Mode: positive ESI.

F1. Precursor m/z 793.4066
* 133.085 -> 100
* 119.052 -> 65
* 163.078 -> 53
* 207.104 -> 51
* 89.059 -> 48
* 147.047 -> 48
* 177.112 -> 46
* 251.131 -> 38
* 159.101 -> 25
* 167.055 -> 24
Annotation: By mass alone: 89.059 C4H9O2+. Possible markers: 89.059 (polyethylene glycol unit). Formula: undetermined. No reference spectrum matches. Elutes at 8.1 min.

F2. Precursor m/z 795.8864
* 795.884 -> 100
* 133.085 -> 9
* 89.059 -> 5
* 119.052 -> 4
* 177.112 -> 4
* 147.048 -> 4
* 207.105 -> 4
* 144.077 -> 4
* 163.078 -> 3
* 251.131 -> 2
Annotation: By mass alone: 144.077 C5H10N3O2+, 89.059 C4H9O2+. Possible markers: 89.059 (polyethylene glycol unit). Formula: undetermined. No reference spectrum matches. Elutes at 8.0 min.

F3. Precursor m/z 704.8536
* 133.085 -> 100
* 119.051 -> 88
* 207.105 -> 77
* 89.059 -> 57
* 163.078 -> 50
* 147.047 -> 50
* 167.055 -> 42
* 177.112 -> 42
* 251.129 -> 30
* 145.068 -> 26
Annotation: By mass alone: 89.059 C4H9O2+. Possible markers: 89.059 (polyethylene glycol unit). Formula: undetermined. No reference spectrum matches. Elutes at 8.1 min.

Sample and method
Organism: Homo sapiens
Acquired on: maXis
Study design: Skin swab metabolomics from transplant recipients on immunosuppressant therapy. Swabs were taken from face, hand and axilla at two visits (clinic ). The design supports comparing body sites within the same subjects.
Clinical group: transplant recipients, chronic illness
Method: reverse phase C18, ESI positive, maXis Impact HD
Material: hand skin swab
Treatment: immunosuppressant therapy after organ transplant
Extract: methanol 100%
Side: Right
Time: lab visit
Project: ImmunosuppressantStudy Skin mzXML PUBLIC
